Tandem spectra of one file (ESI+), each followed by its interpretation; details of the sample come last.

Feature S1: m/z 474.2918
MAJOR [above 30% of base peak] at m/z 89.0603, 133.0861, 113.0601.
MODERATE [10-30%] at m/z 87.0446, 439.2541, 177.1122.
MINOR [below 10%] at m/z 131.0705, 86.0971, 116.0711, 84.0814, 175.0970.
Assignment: Ion C20H44NO11+, likely [M+NH4]+ of C20H40O11; structure open. tR 4.1 min.
Candidates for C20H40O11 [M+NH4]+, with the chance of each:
O=C(O)CCCOCCOCCOCCOCCOCCOCCOCCOCCO (in silico), p=7%
COC(=O)CCOCCOCCOCCOCCOCCOCCOCCOCCO, p=6%
not listed, p=87%
Fragment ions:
m/z 439.2541 C20H39O10+ (H2O + NH3 lost)
m/z 177.1122 C8H17O4+
m/z 175.0970 C8H15O4+
m/z 133.0861 C6H13O3+
m/z 131.0705 C6H11O3+
m/z 113.0601 C6H9O2+
m/z 89.0603 C4H9O2+
m/z 87.0446 C4H7O2+

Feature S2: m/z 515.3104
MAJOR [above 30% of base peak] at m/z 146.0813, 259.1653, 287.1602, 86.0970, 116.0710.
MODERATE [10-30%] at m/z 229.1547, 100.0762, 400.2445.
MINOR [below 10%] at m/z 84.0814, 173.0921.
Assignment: By mass alone: 146.0813 C6H12NO3+, 116.0710 C5H10NO2+, 100.0762 C5H10NO+, 86.0970 C5H12N+, 84.0814 C5H10N+. Commonly read as 86.0970 (leucine or isoleucine immonium), though other structures fit. Ranked ion formulas (unconfirmed): C29H43N2O6+, score 0.22. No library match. tR 4.1 min.

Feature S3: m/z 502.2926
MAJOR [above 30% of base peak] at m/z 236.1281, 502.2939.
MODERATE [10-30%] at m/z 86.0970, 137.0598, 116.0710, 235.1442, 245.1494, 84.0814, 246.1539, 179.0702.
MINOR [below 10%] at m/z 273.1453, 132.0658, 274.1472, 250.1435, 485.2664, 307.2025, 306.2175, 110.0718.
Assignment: Ion C27H40N3O6+, likely [M+H]+ of C27H39N3O6; structure open. Likely class: Phenols. tR 4.0 min.
Candidates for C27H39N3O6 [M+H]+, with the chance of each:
COc1cc(CCC(=O)NCCCCNCCCNC(=O)CCc2ccc(O)c(OC)c2)ccc1O (in silico), p=11%
COc1ccc(CCC(=O)NCCCCNCCCNC(=O)CCc2ccc(OC)c(O)c2)cc1O (in silico), p=7%
not listed, p=82%
Fragment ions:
m/z 502.2939 C27H40N3O6+ precursor
m/z 485.2664 C27H37N2O6+ (NH3 lost)
m/z 307.2025 C17H27N2O3+
m/z 306.2175 C17H28N3O2+
m/z 273.1453 C12H21N2O5+
m/z 250.1435 C14H20NO3+
m/z 245.1494 C11H21N2O4+
m/z 236.1281 C13H18NO3+
m/z 235.1442 C13H19N2O2+
m/z 179.0702 C10H11O3+
m/z 137.0598 C8H9O2+
m/z 132.0658 C5H10NO3+
m/z 116.0710 C5H10NO2+
m/z 110.0718 C5H8N3+
m/z 86.0970 C5H12N+
m/z 84.0814 C5H10N+

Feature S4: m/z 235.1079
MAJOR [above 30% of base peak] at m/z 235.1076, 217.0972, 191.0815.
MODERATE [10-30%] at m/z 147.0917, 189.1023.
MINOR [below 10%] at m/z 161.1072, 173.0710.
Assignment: Tentatively 4-(2-hydroxyethyl)-6,7-dimethyl-1H-quinoxaline-2,3-dione, Cc1cc2[nH]c(=O)c(=O)n(CCO)c2cc1C (C12H14N2O3, [M+H]+). tR 4.0 min.
Candidates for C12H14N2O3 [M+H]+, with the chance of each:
4-(2-hydroxyethyl)-6,7-dimethyl-1H-quinoxaline-2,3-dione, Cc1cc2[nH]c(=O)c(=O)n(CCO)c2cc1C, p=56%
not listed, p=44%
Fragment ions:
m/z 235.1076 C12H15N2O3+ precursor
m/z 217.0972 C12H13N2O2+ (H2O lost)
m/z 191.0815 C10H11N2O2+ (C2H4O lost)
m/z 189.1023 C11H13N2O+ (CH2O2 lost)
m/z 173.0710 C10H9N2O+ (C2H6O2 lost)
m/z 161.1072 C10H13N2+ (C2H2O3 lost)
m/z 147.0917 C9H11N2+ (C3H4O3 lost)

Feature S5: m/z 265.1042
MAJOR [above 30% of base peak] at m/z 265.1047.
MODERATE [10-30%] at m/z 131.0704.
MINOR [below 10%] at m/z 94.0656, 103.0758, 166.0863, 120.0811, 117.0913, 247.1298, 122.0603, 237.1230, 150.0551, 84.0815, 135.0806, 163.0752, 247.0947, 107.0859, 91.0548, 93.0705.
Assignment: By mass alone: 135.0806 C9H11O+, 131.0704 C6H11O3+, 117.0913 C6H13O2+, 103.0758 C5H11O2+. No formula scored well. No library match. tR 4.0 min.

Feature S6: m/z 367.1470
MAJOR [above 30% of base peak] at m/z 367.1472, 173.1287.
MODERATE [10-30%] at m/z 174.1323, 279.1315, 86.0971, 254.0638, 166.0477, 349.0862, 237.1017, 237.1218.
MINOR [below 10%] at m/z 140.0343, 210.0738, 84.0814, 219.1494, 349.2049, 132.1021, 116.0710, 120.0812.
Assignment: By mass alone: 173.1287 C8H17N2O2+, 140.0343 C6H6NO3+, 132.1021 C6H14NO2+, 120.0812 C8H10N+, 116.0710 C5H10NO2+, 86.0971 C5H12N+, 84.0814 C5H10N+. Commonly read as 120.0812 (phenylalanine immonium), 86.0971 (leucine or isoleucine immonium), 84.0814 (lysine or pipecolate immonium), though other structures fit. No formula scored well. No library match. tR 4.0 min.

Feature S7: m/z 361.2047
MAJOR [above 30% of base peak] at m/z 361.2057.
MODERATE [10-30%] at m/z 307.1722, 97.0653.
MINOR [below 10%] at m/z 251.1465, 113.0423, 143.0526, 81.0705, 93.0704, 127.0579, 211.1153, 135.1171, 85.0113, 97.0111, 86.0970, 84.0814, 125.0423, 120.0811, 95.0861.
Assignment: Neutral losses: 3 H2O to 307.1722. By mass alone: 135.1171 C10H15+, 120.0811 C8H10N+, 97.0653 C6H9O+, 95.0861 C7H11+, 93.0704 C7H9+, 86.0970 C5H12N+, 84.0814 C5H10N+, 81.0705 C6H9+. Commonly read as 120.0811 (phenylalanine immonium), 86.0970 (leucine or isoleucine immonium), 84.0814 (lysine or pipecolate immonium), though other structures fit. No formula scored well. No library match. tR 3.9 min.

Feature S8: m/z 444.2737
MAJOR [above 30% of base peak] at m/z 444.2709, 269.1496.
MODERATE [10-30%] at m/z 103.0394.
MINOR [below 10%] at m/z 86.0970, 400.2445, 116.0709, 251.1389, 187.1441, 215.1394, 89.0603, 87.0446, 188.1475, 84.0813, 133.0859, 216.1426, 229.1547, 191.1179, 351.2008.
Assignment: By mass alone: 133.0859 C6H13O3+, 116.0709 C5H10NO2+, 103.0394 C4H7O3+, 89.0603 C4H9O2+, 87.0446 C4H7O2+, 86.0970 C5H12N+, 84.0813 C5H10N+. Commonly read as 86.0970 (leucine or isoleucine immonium), though other structures fit. No formula scored well. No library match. tR 3.9 min.

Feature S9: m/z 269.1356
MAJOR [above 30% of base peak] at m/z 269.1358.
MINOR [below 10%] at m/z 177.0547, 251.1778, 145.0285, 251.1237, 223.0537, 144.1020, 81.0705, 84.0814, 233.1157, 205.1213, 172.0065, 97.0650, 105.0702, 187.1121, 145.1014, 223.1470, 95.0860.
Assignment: Neutral losses: 2 H2O to 233.1157. By mass alone: 145.1014 C11H13+, 144.1020 C7H14NO2+, 105.0702 C8H9+, 97.0650 C6H9O+, 95.0860 C7H11+, 81.0705 C6H9+. No formula scored well. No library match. tR 4.0 min.

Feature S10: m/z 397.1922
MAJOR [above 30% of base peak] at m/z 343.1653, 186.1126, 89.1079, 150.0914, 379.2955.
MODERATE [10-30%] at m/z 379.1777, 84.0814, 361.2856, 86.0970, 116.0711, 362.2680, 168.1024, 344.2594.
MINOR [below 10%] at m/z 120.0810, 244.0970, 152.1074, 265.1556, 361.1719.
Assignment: By mass alone: 152.1074 C9H14NO+, 150.0914 C9H12NO+, 120.0810 C8H10N+, 116.0711 C5H10NO2+, 89.1079 C4H13N2+, 86.0970 C5H12N+, 84.0814 C5H10N+. Commonly read as 86.0970 (leucine or isoleucine immonium), 84.0814 (lysine or pipecolate immonium), though other structures fit. No formula scored well. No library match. tR 4.1 min.

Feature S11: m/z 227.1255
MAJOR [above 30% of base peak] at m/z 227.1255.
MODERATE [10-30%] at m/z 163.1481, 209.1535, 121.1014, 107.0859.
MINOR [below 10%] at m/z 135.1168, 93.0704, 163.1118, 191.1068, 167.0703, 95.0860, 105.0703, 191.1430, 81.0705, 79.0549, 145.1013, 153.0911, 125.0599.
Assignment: No formula scored well. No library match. tR 4.0 min.

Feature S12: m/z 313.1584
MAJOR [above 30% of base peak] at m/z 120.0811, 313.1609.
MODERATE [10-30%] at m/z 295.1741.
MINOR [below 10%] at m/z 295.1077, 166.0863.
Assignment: Ranked ion formulas (unconfirmed): C15H25N2O3S+, score 0.58. The first would be C15H24N2O3S as [M+H]+. Assuming C15H25N2O3S+: fragment formulas: 166.0863 C9H12NO2+, 120.0811 C8H10N+. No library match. tR 4.0 min.

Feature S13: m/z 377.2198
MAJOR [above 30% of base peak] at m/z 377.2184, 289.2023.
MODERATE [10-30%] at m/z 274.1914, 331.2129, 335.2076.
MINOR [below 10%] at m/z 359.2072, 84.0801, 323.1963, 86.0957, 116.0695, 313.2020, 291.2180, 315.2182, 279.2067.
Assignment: Ranked ion formulas (unconfirmed): C19H29N4O4+, score 0.39. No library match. tR 4.0 min.

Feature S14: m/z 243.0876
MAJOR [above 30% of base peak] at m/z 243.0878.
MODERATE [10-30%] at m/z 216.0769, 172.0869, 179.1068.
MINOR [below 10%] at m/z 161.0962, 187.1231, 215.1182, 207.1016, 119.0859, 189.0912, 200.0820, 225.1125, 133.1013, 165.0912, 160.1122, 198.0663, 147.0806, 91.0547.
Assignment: [M+H]+ of C12H10N4O2; probably lumichrome, Cc1cc2nc3[nH]c(=O)[nH]c(=O)c3nc2cc1C or a near isomer. tR 3.9 min.

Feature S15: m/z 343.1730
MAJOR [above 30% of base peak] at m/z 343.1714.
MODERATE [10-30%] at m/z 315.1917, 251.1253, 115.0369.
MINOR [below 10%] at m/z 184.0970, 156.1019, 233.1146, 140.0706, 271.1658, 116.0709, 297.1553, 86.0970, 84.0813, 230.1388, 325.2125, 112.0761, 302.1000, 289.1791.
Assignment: By mass alone: 156.1019 C8H14NO2+, 140.0706 C7H10NO2+, 116.0709 C5H10NO2+, 112.0761 C6H10NO+, 86.0970 C5H12N+, 84.0813 C5H10N+. Commonly read as 86.0970 (leucine or isoleucine immonium), 84.0813 (lysine or pipecolate immonium), though other structures fit. No formula scored well. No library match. tR 4.0 min.

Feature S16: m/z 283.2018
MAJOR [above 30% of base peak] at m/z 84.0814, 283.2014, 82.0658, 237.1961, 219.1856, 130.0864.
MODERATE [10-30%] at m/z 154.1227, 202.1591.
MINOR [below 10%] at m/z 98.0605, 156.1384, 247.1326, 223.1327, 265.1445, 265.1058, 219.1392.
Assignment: Ion formula C15H27N2O3+; adduct and structure open. This scan alone may not settle the call. tR 4.1 min.
Fragment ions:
m/z 283.2014 C15H27N2O3+ precursor
m/z 237.1961 C14H25N2O+ (CH2O2 lost)
m/z 223.1327 C13H19O3+ (C2H8N2 lost)
m/z 219.1856 C14H23N2+ (CH2O2 + H2O lost)
m/z 219.1392 C14H19O2+ (CH8N2O lost)
m/z 202.1591 C14H20N+ (CH7NO3 lost)
m/z 156.1384 C9H18NO+
m/z 154.1227 C9H16NO+
m/z 130.0864 C6H12NO2+
m/z 98.0605 C5H8NO+
m/z 84.0814 C5H10N+
m/z 82.0658 C5H8N+

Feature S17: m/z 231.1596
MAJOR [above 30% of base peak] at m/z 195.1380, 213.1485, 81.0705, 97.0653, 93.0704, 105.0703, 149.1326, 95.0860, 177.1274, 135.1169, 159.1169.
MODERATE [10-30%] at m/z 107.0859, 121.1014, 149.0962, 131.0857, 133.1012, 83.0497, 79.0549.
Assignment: Neutral losses: H2O to 213.1485, 2 H2O to 195.1380, 3 H2O to 177.1274. By mass alone: 97.0653 C6H9O+, 95.0860 C7H11+, 83.0497 C5H7O+, 81.0705 C6H9+. No formula scored well. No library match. tR 3.9 min.

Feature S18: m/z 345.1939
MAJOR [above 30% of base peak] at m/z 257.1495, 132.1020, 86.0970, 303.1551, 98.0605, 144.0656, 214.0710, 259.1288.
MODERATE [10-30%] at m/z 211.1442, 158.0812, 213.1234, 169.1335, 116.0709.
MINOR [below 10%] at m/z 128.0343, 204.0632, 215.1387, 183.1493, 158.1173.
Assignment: By mass alone: 158.0812 C7H12NO3+, 144.0656 C6H10NO3+, 132.1020 C6H14NO2+, 128.0343 C5H6NO3+, 116.0709 C5H10NO2+, 98.0605 C5H8NO+, 86.0970 C5H12N+. Commonly read as 86.0970 (leucine or isoleucine immonium), though other structures fit. No formula scored well. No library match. tR 4.0 min.

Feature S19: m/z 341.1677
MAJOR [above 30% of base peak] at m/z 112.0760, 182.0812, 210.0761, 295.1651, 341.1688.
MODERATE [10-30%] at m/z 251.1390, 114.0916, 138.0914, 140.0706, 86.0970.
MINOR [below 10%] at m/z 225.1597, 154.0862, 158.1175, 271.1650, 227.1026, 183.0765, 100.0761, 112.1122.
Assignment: By mass alone: 140.0706 C7H10NO2+, 138.0914 C8H12NO+, 114.0916 C6H12NO+, 112.0760 C6H10NO+, 86.0970 C5H12N+. No formula scored well. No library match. tR 4.1 min.

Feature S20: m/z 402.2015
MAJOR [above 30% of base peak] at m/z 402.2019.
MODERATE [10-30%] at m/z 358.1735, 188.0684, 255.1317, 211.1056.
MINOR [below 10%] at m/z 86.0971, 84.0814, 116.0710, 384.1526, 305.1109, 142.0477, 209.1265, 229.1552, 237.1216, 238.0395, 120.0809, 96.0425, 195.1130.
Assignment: Tentatively Ile-Thr-Phe, CCC(C)C(N)C(=O)NC(C(=O)NC(Cc1ccccc1)C(=O)O)C(C)O or a related isomer (C19H29N3O5, [M+Na]+). tR 3.9 min.
Fragment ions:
m/z 402.2019 C19H29N3NaO5+ precursor
m/z 358.1735 C17H25N3NaO4+ (C2H4O lost)
m/z 305.1109 C13H18N2NaO5+ (C6H11N lost)
m/z 255.1317 C10H20N2NaO4+
m/z 237.1216 C10H18N2NaO3+
m/z 229.1552 C11H21N2O3+
m/z 211.1056 C8H16N2NaO3+
m/z 209.1265 C9H18N2NaO2+
m/z 195.1130 C10H15N2O2+
m/z 188.0684 C9H11NNaO2+
m/z 142.0477 C4H9NNaO3+
m/z 120.0809 C8H10N+
m/z 116.0710 C5H10NO2+
m/z 96.0425 C3H7NNaO+
m/z 86.0971 C5H12N+
m/z 84.0814 C5H10N+

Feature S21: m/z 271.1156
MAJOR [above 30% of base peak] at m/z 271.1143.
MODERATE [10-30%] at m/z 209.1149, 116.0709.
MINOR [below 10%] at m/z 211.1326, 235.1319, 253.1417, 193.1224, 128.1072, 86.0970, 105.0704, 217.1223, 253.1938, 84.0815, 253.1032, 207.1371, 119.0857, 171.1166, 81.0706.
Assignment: By mass alone: 171.1166 C13H15+, 128.1072 C7H14NO+, 119.0857 C9H11+, 116.0709 C5H10NO2+, 105.0704 C8H9+, 86.0970 C5H12N+, 84.0815 C5H10N+, 81.0706 C6H9+. Commonly read as 86.0970 (leucine or isoleucine immonium), though other structures fit. No formula scored well. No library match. tR 3.9 min.

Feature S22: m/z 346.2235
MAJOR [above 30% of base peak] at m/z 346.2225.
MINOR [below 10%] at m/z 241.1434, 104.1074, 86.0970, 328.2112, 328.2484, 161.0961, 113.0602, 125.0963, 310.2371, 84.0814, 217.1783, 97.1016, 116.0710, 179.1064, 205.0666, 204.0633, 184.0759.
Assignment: Ranked ion formulas (unconfirmed): C17H32NO6+, score 0.68. The first would be C17H31NO6 as [M+H]+. Assuming C17H32NO6+: assigned ions: 328.2112 C17H30NO5+, 241.1434 C13H21O4+, 184.0759 C12H10NO+, 179.1064 C11H15O2+, 161.0961 C11H13O+, 125.0963 C8H13O+, 116.0710 C5H10NO2+, 113.0602 C6H9O2+, 104.1074 C5H14NO+, 97.1016 C7H13+, 86.0970 C5H12N+, 84.0814 C5H10N+. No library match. tR 3.9 min.

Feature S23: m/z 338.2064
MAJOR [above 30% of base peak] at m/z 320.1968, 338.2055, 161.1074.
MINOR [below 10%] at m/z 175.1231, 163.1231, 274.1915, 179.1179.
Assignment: Neutral losses: H2O to 320.1968. Ranked ion formulas (unconfirmed): C17H28N3O4+, score 0.82. The first would be C17H27N3O4 as [M+H]+. Assuming C17H28N3O4+: peaks explained: 320.1968 C17H26N3O3+, 274.1915 C16H24N3O+, 179.1179 C10H15N2O+, 175.1231 C11H15N2+, 163.1231 C10H15N2+, 161.1074 C10H13N2+. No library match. tR 4.0 min.

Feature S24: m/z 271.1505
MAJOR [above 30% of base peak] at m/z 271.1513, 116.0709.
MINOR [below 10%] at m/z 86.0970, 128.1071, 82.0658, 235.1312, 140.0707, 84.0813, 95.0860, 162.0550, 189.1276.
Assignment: No formula scored well. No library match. tR 4.0 min.

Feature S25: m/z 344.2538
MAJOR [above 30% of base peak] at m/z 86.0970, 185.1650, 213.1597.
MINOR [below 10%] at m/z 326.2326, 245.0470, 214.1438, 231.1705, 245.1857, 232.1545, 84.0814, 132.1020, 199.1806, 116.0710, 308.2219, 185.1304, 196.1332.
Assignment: Tentatively Val-Leu-Ile, CCC(C)C(NC(=O)C(CC(C)C)NC(=O)C(N)C(C)C)C(=O)O or a related isomer (C17H33N3O4, [M+H]+). tR 4.0 min.
Fragment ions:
m/z 245.1857 C12H25N2O3+ (C5H9NO lost)
m/z 232.1545 C11H22NO4+
m/z 231.1705 C11H23N2O3+
m/z 214.1438 C11H20NO3+
m/z 213.1597 C11H21N2O2+
m/z 199.1806 C11H23N2O+
m/z 196.1332 C11H18NO2+
m/z 185.1650 C10H21N2O+
m/z 132.1020 C6H14NO2+
m/z 116.0710 C5H10NO2+
m/z 86.0970 C5H12N+
m/z 84.0814 C5H10N+

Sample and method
Acquired on: Q Exactive
Preparation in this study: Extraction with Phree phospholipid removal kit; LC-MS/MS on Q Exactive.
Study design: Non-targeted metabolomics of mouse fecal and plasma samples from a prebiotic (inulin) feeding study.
This injection: run type: pooled QC
Title: Plasma and Fecal Samples
